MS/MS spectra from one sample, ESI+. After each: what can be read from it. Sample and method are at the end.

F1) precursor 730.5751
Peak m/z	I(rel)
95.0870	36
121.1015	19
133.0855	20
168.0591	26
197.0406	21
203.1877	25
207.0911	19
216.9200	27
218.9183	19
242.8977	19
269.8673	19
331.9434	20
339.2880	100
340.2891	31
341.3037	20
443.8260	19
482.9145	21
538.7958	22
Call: Ion formula probably C41H81NO7P+. Eluted at 11.9 min.

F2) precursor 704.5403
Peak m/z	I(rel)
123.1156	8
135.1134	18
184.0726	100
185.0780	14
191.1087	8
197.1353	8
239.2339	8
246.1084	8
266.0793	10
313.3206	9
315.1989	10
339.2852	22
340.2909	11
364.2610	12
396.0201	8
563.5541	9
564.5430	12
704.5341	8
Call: Ion formula probably C39H77NO7P+. What was isolated is the M+2 isotope of that ion. Confidence 0.60. Eluted at 8.1 min.

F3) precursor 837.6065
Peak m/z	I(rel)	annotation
146.9848	16	C4H4O4P+
184.0721	100
185.0732	23
279.0883	16	C13H16N2O3P+
297.0959	22
336.1461	22
341.3058	15
409.2243	17
650.5627	17	C40H77NO3P+
655.5635	21
709.5111	16
767.5850	14
769.5941	20	C44H84NO7P+•
774.5198	17
776.5967	16	C46H83NO6P+ (CH3NO2 lost)
783.5265	13
833.6505	32
834.6062	14
Call: Ion formula probably C47H86N2O8P+. Eluted at 9.2 min.

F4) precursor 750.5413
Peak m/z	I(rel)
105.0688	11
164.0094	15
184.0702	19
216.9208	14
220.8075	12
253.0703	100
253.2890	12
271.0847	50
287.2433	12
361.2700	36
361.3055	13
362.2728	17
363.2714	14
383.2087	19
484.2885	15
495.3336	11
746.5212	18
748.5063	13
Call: Ion formula probably C43H77NO7P+. Eluted at 11.3 min.

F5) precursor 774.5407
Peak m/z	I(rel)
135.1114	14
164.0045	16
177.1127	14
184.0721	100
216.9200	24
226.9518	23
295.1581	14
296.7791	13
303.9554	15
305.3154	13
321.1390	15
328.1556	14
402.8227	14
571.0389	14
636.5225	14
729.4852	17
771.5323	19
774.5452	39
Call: Ion formula probably C45H77NO7P+. Eluted at 11.5 min.

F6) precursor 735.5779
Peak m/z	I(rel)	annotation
86.0944	4
109.1003	7	C8H13+
125.0001	5	C2H6O4P+
146.9807	4
148.1212	4
155.0099	4
184.0731	100
185.0767	14
247.2496	6
339.2894	15
339.3462	4
340.2946	19
341.2933	13	C23H37N2+
393.3015	5
551.4972	6
586.5668	4
681.4713	4
732.5464	6
Call: A weak lead: SM 38:4;O2, C43H81N2O6P, [M+H-H2O]+. Confidence 0.57. Eluted at 9.2 min.

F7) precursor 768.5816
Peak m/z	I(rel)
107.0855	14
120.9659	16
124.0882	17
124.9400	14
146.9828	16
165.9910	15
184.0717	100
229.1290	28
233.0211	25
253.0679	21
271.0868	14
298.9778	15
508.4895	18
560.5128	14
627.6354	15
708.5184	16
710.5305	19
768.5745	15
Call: By mass alone: 107.0855 C8H11+. Formula: undetermined. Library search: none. Eluted at 11.3 min.

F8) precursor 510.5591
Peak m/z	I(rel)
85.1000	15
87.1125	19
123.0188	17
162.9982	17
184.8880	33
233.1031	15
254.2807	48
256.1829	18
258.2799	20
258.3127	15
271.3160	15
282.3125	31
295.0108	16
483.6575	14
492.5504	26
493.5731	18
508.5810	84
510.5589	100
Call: Losses from the precursor: H2O to 492.5504. By mass alone: 85.1000 C6H13+. Formula: undetermined. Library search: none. Eluted at 11.1 min.

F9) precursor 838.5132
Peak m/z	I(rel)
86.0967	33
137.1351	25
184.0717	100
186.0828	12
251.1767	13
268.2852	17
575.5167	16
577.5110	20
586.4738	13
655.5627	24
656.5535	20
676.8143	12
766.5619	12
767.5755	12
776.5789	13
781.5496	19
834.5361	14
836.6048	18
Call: By mass alone: 86.0967 C5H12N+. Formula: undetermined. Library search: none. Eluted at 8.3 min.

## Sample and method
MS platform: maXis
Method: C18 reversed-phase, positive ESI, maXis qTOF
Run type: blank
Project: Cross Sectional CF Sputum Samples
